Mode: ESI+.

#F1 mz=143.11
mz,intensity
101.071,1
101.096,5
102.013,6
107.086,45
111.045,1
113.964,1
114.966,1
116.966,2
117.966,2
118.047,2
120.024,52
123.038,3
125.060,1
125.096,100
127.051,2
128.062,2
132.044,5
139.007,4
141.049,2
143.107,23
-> No confident formula. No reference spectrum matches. Retention time: 2.6 min.

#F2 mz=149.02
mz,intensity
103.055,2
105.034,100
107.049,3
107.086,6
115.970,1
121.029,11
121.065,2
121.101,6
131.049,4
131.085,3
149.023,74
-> No confident formula. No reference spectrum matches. Retention time: 3.1 min.

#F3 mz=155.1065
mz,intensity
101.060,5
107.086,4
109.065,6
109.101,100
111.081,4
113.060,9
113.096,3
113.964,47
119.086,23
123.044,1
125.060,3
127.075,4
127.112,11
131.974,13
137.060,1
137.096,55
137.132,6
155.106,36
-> Small ions: 137.096 C9H13O+, 127.112 C8H15O+, 113.060 C6H9O2+, 109.101 C8H13+, 109.065 C7H9O+. No confident formula. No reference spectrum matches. Retention time: 3.1 min.

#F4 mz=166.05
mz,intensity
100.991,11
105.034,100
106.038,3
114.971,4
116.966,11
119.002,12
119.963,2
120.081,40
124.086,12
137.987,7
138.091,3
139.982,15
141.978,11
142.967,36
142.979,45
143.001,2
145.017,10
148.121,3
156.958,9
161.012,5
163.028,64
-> No confident formula. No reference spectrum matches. Retention time: 2.9 min.

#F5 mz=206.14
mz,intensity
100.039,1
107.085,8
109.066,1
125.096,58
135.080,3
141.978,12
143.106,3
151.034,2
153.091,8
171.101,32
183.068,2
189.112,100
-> No confident formula. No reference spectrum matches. Retention time: 2.6 min.

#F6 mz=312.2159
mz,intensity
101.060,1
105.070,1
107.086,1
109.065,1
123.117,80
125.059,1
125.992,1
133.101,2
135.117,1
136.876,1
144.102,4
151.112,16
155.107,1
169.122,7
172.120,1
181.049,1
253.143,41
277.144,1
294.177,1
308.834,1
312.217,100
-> Small ions: 151.112 C10H15O+, 144.102 C7H14NO2+, 123.117 C9H15+. No confident formula. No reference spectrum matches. Retention time: 3.0 min.

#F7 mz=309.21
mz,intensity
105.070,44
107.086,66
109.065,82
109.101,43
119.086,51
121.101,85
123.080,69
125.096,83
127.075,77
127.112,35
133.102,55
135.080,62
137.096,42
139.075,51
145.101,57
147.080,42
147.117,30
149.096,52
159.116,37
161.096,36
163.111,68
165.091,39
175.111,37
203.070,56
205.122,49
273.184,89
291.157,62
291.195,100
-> Small ions: 159.116 C12H15+, 147.117 C11H15+, 145.101 C11H13+, 133.102 C10H13+, 121.101 C9H13+, 119.086 C9H11+, 109.101 C8H13+, 109.065 C7H9O+, 107.086 C8H11+, 105.070 C8H9+. No confident formula. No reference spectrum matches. Retention time: 3.0 min.

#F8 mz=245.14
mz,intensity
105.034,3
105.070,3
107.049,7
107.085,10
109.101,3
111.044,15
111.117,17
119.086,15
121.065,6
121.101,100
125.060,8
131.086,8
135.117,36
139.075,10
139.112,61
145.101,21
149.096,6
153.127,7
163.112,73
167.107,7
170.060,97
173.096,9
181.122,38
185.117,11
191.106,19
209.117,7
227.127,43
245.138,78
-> Small ions: 153.127 C10H17O+, 139.112 C9H15O+, 135.117 C10H15+, 125.060 C7H9O2+, 121.101 C9H13+, 111.117 C8H15+, 111.044 C6H7O2+, 107.085 C8H11+. No confident formula. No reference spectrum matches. Retention time: 2.9 min.

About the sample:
Listed for the study as a whole: Homo sapiens, Felis catus
MS platform: qExactive
Preparation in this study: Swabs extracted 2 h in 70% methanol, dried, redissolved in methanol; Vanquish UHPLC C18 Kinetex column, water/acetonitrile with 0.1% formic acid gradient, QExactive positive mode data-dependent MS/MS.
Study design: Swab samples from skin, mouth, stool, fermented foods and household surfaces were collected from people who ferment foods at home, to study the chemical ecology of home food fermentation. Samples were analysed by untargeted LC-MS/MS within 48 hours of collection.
Extract: 70% methanol swab extract
Method: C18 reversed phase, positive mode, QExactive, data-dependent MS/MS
Title: Fermentation Festival Samples GNPS
